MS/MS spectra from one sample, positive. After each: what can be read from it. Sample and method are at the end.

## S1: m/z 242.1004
Top:
242.1004 [C9H17NNaO5+ precursor]
Mid:
86.0966 [C5H12N+] 112.0370 [C3H7NNaO2+] 153.0526 [C6H10NaO3+] 224.0901 [C9H15NNaO4+]
Low:
70.0655 [C4H8N+] 81.0336 [C5H5O+] 84.0810 [C5H10N+] 111.0447 [C6H7O2+] 129.1025 136.0760 [C8H10NO+] 214.1078 224.1284 224.1672
Call: [M+Na]+ of C9H17NO5; a weak lead is pantothenic acid, CC(C)(CO)C(O)C(=O)NCCC(=O)O or something close to it. Retention 6.3 min.
Ranked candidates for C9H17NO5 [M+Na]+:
27% pantothenic acid, CC(C)(CO)C(O)C(=O)NCCC(=O)O
73% other

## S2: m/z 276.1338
Top:
83.0606 [C4H7N2+] 138.0551 [C7H8NO2+]
High:
144.0657 [C6H10NO3+] 276.1342 [C14H18N3O3+ precursor]
Mid:
84.0446 [C4H6NO+] 96.0445 [C5H6NO+] 98.0602 [C5H8NO+] 126.0551 [C6H8NO2+] 168.0658 [C8H10NO3+] 186.0764 230.1291 [C13H16N3O+]
Low:
109.0286 [C6H5O2+] 120.0810 [C8H10N+] 161.0124
Call: Tentative composition C14H18N3O3+. This ion alone may not settle the call. Retention 6.3 min.

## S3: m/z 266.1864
Top:
266.1860 [C14H24N3O2+ precursor]
High:
81.0449 [C4H5N2+] 107.0604 [C6H7N2+] 124.0869 [C6H10N3+] 125.0710 [C6H9N2O+] 248.1758 [C14H22N3O+]
Mid:
95.0604 [C5H7N2+] 121.0284 [C7H5O2+] 142.0971 [C6H12N3O+] 150.0779 220.1329 [C13H18NO2+]
Low:
99.0551 [C4H7N2O+] 161.0122 202.1225 [C13H16NO+]
Call: Tentative composition C14H24N3O2+. A better scan would help confirm this. Retention 6.6 min.

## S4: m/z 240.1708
Top:
222.1605 [C12H20N3O+]
High:
81.0449 [C4H5N2+ from *Cc1cnc[nH]1] 124.0871 [C6H10N3+] 125.0711 [C6H9N2O+ from *C(CO)Cc1cnc[nH]1] 240.1714 [C12H22N3O2+ precursor]
Mid:
81.0702 [C6H9+] 95.0604 [C5H7N2+] 107.0604 [C6H7N2+] 135.0441 142.0975 [C6H12N3O+ from *NC(CO)Cc1cnc[nH]1]
Low:
129.1025 166.0869 222.1143 223.0723
Call: Likely CCCCCC(=O)NC(CO)Cc1cnc[nH]1 (C12H21N3O2, [M+H]+). Retention 6.7 min.
Ranked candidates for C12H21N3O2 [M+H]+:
73% CCCCCC(=O)NC(CO)Cc1cnc[nH]1
27% other

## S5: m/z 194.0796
Top:
135.0442 [C8H7O2+]
High:
194.0804 [C8H13NNaO3+ precursor]
Mid:
87.0442 [C4H7O2+] 98.0602 [C5H8NO+] 107.0492 [C7H7O+] 108.0445 [C6H6NO+] 136.0759 [C8H10NO+] 148.0758 152.0708 [C8H10NO2+] 166.0864 176.0708
Low:
80.0496 [C5H6N+] 106.0654 [C7H8N+] 120.0809 [C8H10N+]
Call: Tentative composition C8H13NNaO3+. This ion alone may not settle the call. Retention 6.7 min.

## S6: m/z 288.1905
Top:
72.0812 [C4H10N+] 143.1181 [C7H15N2O+]
High:
171.1131 [C8H15N2O2+]
Mid:
70.0655 [C4H8N+] 84.0810 [C5H10N+] 113.9637 170.0603 172.1083 [C7H14N3O2+]
Low:
118.0863 [C5H12NO2+] 129.1024 [C6H13N2O+] 131.9745 132.0811 [C9H10N+] 150.9687 159.0918 [C10H11N2+]
Call: [M+H]+ of C13H25N3O4; a weak lead is Ala-Val-Val, CC(N)C(=O)NC(C(=O)NC(C(=O)O)C(C)C)C(C)C or something close to it. Retention 6.8 min.
Ranked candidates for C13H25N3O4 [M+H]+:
69% Ala-Val-Val, CC(N)C(=O)NC(C(=O)NC(C(=O)O)C(C)C)C(C)C
31% other

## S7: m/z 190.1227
Top:
91.0543 [C7H7+] 190.1227 [C12H16NO+ precursor]
High:
74.0604 [C3H8NO+] 120.0659 120.0809 [C8H10N+]
Mid:
72.0811 [C4H10N+] 84.0810 [C5H10N+] 85.0650 [C5H9O+] 102.0551 102.0915 [C5H12NO+] 144.1022 148.0760 [C9H10NO+] 172.0972 184.9567
Call: Tentative composition C12H16NO+. Retention 6.8 min.

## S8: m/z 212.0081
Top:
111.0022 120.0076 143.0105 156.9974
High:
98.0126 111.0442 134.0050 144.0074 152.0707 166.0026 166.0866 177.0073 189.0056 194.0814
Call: Precursor loses CH2O2 to 166.0026. Retention 7.0 min.

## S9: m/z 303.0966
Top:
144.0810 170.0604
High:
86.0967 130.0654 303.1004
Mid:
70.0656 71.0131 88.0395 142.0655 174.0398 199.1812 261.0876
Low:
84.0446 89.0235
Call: Formula candidates: C15H15N2O5+, score 0.70. If right, neutral C15H14N2O5, [M+H]+. If C15H15N2O5+: main product ions: 261.0876 C13H13N2O4+, 174.0398 C6H8NO5+, 170.0604 C11H8NO+, 144.0810 C10H10N+, 142.0655 C10H8N+, 130.0654 C9H8N+, 89.0235 C3H5O3+, 88.0395 C3H6NO2+, 84.0446 C4H6NO+, 71.0131 C3H3O2+, 70.0656 C4H8N+. Retention 7.0 min.

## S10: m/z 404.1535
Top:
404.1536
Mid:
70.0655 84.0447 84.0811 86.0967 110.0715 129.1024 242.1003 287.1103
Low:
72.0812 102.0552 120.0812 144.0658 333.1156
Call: Precursor loses C6H10O5 to 242.1003. Fragments with one fitting formula: 144.0658 C6H10NO3+, 129.1024 C6H13N2O+, 120.0812 C8H10N+, 110.0715 C5H8N3+, 102.0552 C4H8NO2+, 86.0967 C5H12N+, 84.0811 C5H10N+, 84.0447 C4H6NO+, 72.0812 C4H10N+, 70.0655 C4H8N+. Commonly read as 120.0812 (phenylalanine immonium), 110.0715 (histidine immonium), 86.0967 (leucine or isoleucine immonium), though other structures fit. Retention 7.2 min.

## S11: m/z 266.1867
Top:
266.1864 [C14H24N3O2+ precursor]
High:
81.0450 [C4H5N2+] 107.0605 [C6H7N2+] 124.0871 [C6H10N3+] 125.0711 [C6H9N2O+] 248.1760 [C14H22N3O+]
Mid:
70.0655 [C4H8N+] 84.0810 [C5H10N+] 86.0966 [C5H12N+] 95.0605 [C5H7N2+] 110.0715 [C5H8N3+] 129.1025 [C6H13N2O+] 142.0977 [C6H12N3O+]
Low:
220.1341 [C13H18NO2+]
Call: Tentative composition C14H24N3O2+. A better scan would help confirm this. Retention 7.2 min.

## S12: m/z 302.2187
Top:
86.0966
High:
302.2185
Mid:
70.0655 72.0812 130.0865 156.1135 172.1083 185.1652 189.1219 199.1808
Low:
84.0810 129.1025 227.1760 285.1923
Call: Formula candidates: C13H28N5O3+, score 0.89. If right, neutral C13H27N5O3, [M+H]+. If C13H28N5O3+: main product ions: 227.1760 C12H23N2O2+, 199.1808 C11H23N2O+, 185.1652 C10H21N2O+, 172.1083 C7H14N3O2+, 156.1135 C7H14N3O+, 130.0865 C6H12NO2+, 86.0966 C5H12N+, 72.0812 C4H10N+, 70.0655 C4H8N+. Retention 7.3 min.

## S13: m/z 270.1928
Top:
70.0656 [C4H8N+] 157.1088 [C6H13N4O+] 242.1980 [C11H24N5O+]
High:
110.0715 [C5H8N3+] 112.0871 [C5H10N3+] 183.1495 [C10H19N2O+] 225.1718 [C11H21N4O+] 270.1929 [C12H24N5O2+ precursor]
Mid:
72.0812 [C4H10N+] 86.0967 [C5H12N+] 98.0602 [C5H8NO+] 115.0868 [C5H11N2O+] 138.1280 [C9H16N+] 140.0820 [C6H10N3O+]
Call: [M+H]+ of C12H23N5O2; a weak lead is cyclo(L-Leu-Arg), CC(C)CC1NC(=O)C(CCCNC(=N)N)NC1=O or something close to it. Retention 7.4 min.
Ranked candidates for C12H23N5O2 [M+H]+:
53% cyclo(L-Leu-Arg), CC(C)CC1NC(=O)C(CCCNC(=N)N)NC1=O
5% CCC(C)C1NC(=O)C(CCCNC(=N)N)NC1=O (in silico)
42% other

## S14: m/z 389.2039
Top:
83.0606 [C4H7N2+] 84.0446 [C4H6NO+] 86.0966 [C5H12N+] 102.0551 [C4H8NO2+] 148.0607 [C5H10NO4+] 196.1448 [C10H18N3O+] 197.1287 [C10H17N2O2+]
High:
72.0812 [C4H10N+] 88.0395 [C3H6NO2+] 129.0660 [C5H9N2O2+] 214.1554 [C10H20N3O2+] 224.1400 [C11H18N3O2+] 371.1932 [C16H27N4O6+]
Mid:
101.0711 [C4H9N2O+]
Call: [M+H]+ of C16H28N4O7; a weak lead is Gln-Leu-Glu, CC(C)CC(NC(=O)C(N)CCC(N)=O)C(=O)NC(CCC(=O)O)C(=O)O or something close to it. Retention 7.5 min.
Ranked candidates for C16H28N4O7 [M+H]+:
41% Gln-Leu-Glu, CC(C)CC(NC(=O)C(N)CCC(N)=O)C(=O)NC(CCC(=O)O)C(=O)O
4% Gln-Ile-Glu, CCC(C)C(NC(=O)C(N)CCC(N)=O)C(=O)NC(CCC(=O)O)C(=O)O
55% other

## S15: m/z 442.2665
Top:
70.0655 [C4H8N+] 72.0812 [C4H10N+] 86.0966 [C5H12N+] 185.1652 [C10H21N2O+] 196.0608 [C9H10NO4+]
High:
116.0708 [C5H10NO2+] 171.0767 [C7H11N2O3+] 195.0767 [C9H11N2O3+] 212.1034 [C9H14N3O3+] 213.0874 [C9H13N2O4+] 213.1601 [C11H21N2O2+] 230.1141 [C9H16N3O4+] 327.2031 [C15H27N4O4+]
Mid:
87.0555 [C3H7N2O+]
Call: [M+H]+ of C20H35N5O6; a weak lead is CCC(C)C(N)C(=O)N1CCCC1C(=O)NCC(=O)NC(C(=O)NCC(=O)O)C(C)C or something close to it. A better scan would help confirm this. Retention 7.5 min.

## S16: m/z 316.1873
Top:
86.0967 [C5H12N+]
High:
70.0656 [C4H8N+] 116.0708 [C5H10NO2+] 173.1289 [C8H17N2O2+] 199.1809 [C11H23N2O+]
Mid:
227.1760 [C12H23N2O2+]
Low:
84.0811 87.0555 [C3H7N2O+] 128.1071 201.1237 [C9H17N2O3+] 203.1393 [C9H19N2O3+] 216.1237
Call: [M+H]+ of C14H25N3O5; a weak lead is Ser-Leu-Pro, CC(C)CC(NC(=O)C(N)CO)C(=O)N1CCCC1C(=O)O or something close to it. Likely class: Carboxylic acids and derivatives. Retention 7.6 min.
Ranked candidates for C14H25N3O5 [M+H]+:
17% Ser-Ile-Pro, CCC(C)C(NC(=O)C(N)CO)C(=O)N1CCCC1C(=O)O
5% Ser-Leu-Pro, CC(C)CC(NC(=O)C(N)CO)C(=O)N1CCCC1C(=O)O
5% Ile-Ser-Pro, CCC(C)C(N)C(=O)NC(CO)C(=O)N1CCCC1C(=O)O
73% other

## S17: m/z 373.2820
Top:
95.0605 [C5H7N2+] 129.1025 [C6H13N2O+] 210.1606 [C11H20N3O+] 211.1639
High:
84.0810 [C5H10N+] 86.0966 [C5H12N+] 96.0637 112.0871 [C5H10N3+] 144.0658 [C6H10NO3+] 161.0925 [C6H13N2O3+]
Mid:
72.0812 [C4H10N+] 113.0905 193.1536 373.2816 [C18H37N4O4+ precursor]
Call: The ion is C18H37N4O4+. A better scan would help confirm this. Retention 7.6 min.

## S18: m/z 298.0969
Top:
136.0621 [C5H6N5+ protonated adenine]
Mid:
81.0451 [C4H5N2+] 124.0872 [C6H10N3+] 125.0713 [C6H9N2O+] 142.0979 [C6H12N3O+] 280.2022
Low:
95.0606 97.0287 107.0606 [C6H7N2+] 145.0322 298.0971 [C11H16N5O3S+ precursor]
Call: Likely 5'-methylthioadenosine, CSCC1OC(n2cnc3c(N)ncnc32)C(O)C1O (C11H15N5O3S, [M+H]+). Retention 7.6 min.
Ranked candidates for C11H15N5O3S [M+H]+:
89% 5'-methylthioadenosine, CSCC1OC(n2cnc3c(N)ncnc32)C(O)C1O
11% other

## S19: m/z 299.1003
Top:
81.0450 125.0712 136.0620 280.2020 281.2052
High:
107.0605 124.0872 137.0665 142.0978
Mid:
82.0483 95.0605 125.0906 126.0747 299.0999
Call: The ion is C11H16N5O3S+. What was isolated is the M+1 isotope of that ion. Retention 7.6 min.

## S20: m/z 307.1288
Top:
84.0810 [C5H10N+]
High:
133.0287 [C8H5O2+] 244.0973 [C14H14NO3+]
Mid:
105.0338 [C7H5O+] 130.0866 [C6H12NO2+] 178.0502 [C9H8NO3+] 307.1287 [C15H19N2O5+ precursor]
Low:
70.0656 [C4H8N+] 127.0869 [C6H11N2O+] 135.0443 161.0237 [C9H5O3+] 216.1024 [C13H14NO2+] 261.1234 262.1075 [C14H16NO4+]
Call: Tentative composition C15H19N2O5+. A better scan would help confirm this. Retention 7.6 min.

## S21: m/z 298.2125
Top:
136.0620 280.2020 [C15H26N3O2+]
High:
81.0450 [C4H5N2+] 125.0712 [C6H9N2O+] 298.2125 [C15H28N3O3+ precursor]
Mid:
95.0606 [C5H7N2+] 107.0606 [C6H7N2+] 124.0872 [C6H10N3+] 142.0978 [C6H12N3O+]
Call: Tentative composition C15H28N3O3+. A better scan would help confirm this. Retention 7.6 min.

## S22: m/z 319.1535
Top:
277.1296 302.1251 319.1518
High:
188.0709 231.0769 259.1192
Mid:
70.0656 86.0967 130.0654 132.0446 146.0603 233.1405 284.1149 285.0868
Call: Fragments with one fitting formula: 130.0654 C9H8N+, 86.0967 C5H12N+, 70.0656 C4H8N+. Retention 7.7 min.

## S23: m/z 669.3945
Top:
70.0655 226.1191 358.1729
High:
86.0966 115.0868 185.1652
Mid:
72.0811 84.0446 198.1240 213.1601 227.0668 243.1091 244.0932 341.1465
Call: Fragments with one fitting formula: 115.0868 C5H11N2O+, 86.0966 C5H12N+, 84.0446 C4H6NO+, 72.0811 C4H10N+, 70.0655 C4H8N+. Commonly read as 86.0966 (leucine or isoleucine immonium), 70.0655 (proline immonium), though other structures fit. Retention 7.7 min.

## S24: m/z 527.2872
Top:
325.1074 [C19H17O5+]
High:
265.0861 [C17H13O3+] 293.0808 [C18H13O4+] 307.0964 [C19H15O4+] 413.2080 [C23H29N2O5+] 439.1871 [C24H27N2O6+] 527.2872 [C28H39N4O6+ precursor]
Mid:
72.0812 [C4H10N+] 98.0602 [C5H8NO+] 115.0868 [C5H11N2O+] 201.0549 [C12H9O3+] 233.0600 [C16H9O2+] 250.0627 292.0729 [C18H12O4+•]
Call: Tentative composition C28H39N4O6+. A better scan would help confirm this. Retention 7.7 min.
Ranked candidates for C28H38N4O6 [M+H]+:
39% O=C(C=Cc1ccc(O)c(O)c1)NCCCNCCCCNCCCNC(=O)C=Cc1ccc(O)c(O)c1
3% NCCCNCCCCN(CCCNC(=O)C=Cc1ccc(O)c(O)c1)C(=O)C=Cc1ccc(O)c(O)c1
58% other

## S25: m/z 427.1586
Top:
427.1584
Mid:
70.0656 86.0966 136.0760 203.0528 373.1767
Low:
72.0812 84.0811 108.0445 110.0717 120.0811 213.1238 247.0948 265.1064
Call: Precursor loses C6H10O5 to 265.1064, C6H12O6 to 247.0948. Fragments with one fitting formula: 136.0760 C8H10NO+, 120.0811 C8H10N+, 110.0717 C5H8N3+, 108.0445 C6H6NO+, 86.0966 C5H12N+, 84.0811 C5H10N+, 72.0812 C4H10N+, 70.0656 C4H8N+. Commonly read as 136.0760 (tyrosine immonium), 120.0811 (phenylalanine immonium), 110.0717 (histidine immonium), though other structures fit. Retention 7.7 min.

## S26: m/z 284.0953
Top:
137.0600 [C8H9O2+]
High:
163.0757 [C10H11O2+]
Mid:
86.0967 [C5H12N+] 131.0494 [C9H7O+] 148.0429 [C5H10NO2S+]
Low:
70.0656 72.0812 103.0544 110.0715 122.0364 143.1181 156.0772 157.1339 238.1058
Call: [M+H]+ of C13H17NO4S; a weak lead is COc1cc(C=CCNC(CS)C(=O)O)ccc1O or something close to it. Likely class: Carboxylic acids and derivatives. Retention 7.7 min.
Ranked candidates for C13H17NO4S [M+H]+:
25% COc1cc(C=CCNC(CS)C(=O)O)ccc1O
75% other

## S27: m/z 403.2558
Top:
72.0812 [C4H10N+] 86.0966 [C5H12N+] 187.1444 [C9H19N2O2+] 215.1396 [C10H19N2O3+]
High:
101.0711 [C4H9N2O+] 189.1237 [C8H17N2O3+]
Mid:
74.0604 [C3H8NO+] 84.0447 [C4H6NO+] 120.0810 [C8H10N+] 142.1229 [C8H16NO+] 143.1183 [C7H15N2O+]
Low:
70.0655 [C4H8N+] 185.1651 314.2076 [C15H28N3O4+]
Call: Ion C18H35N4O6+, likely [M+H]+ of C18H34N4O6; structure open. Retention 7.8 min.

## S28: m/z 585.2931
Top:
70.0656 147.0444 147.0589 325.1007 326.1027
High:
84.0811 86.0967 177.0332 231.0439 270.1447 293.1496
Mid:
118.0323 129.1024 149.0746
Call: Fragments with one fitting formula: 129.1024 C6H13N2O+, 86.0967 C5H12N+, 84.0811 C5H10N+, 70.0656 C4H8N+. Commonly read as 86.0967 (leucine or isoleucine immonium), 84.0811 (lysine or pipecolate immonium), 70.0656 (proline immonium), though other structures fit. Retention 7.9 min.

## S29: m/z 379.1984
Top:
120.0810 [C8H10N+]
Mid:
72.0811 [C4H10N+] 152.0710 [C8H10NO2+] 198.0765 [C9H12NO4+] 215.1031 [C9H15N2O4+] 216.0886 217.0977 [C12H13N2O2+] 232.1295 [C9H18N3O4+] 245.0925 [C13H13N2O3+] 262.1188 [C13H16N3O3+] 316.1660 [C17H22N3O3+]
Low:
127.0869 172.0759 286.0936
Call: Likely Phe-Asn-Val, CC(C)C(NC(=O)C(CC(N)=O)NC(=O)C(N)Cc1ccccc1)C(=O)O or a close isomer (C18H26N4O5, [M+H]+). Retention 7.9 min.
Ranked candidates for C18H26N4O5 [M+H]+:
71% Phe-Asn-Val, CC(C)C(NC(=O)C(CC(N)=O)NC(=O)C(N)Cc1ccccc1)C(=O)O
29% other

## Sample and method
Organism: Solanum lycopersicum
Acquired on: Q Exactive
This injection: extract: methanol-water (1:1); material: Locular Tissue; method: Scherzo column, positive ESI, Q Exactive
Study: Tomato Endophyte Positive Mode
Accession: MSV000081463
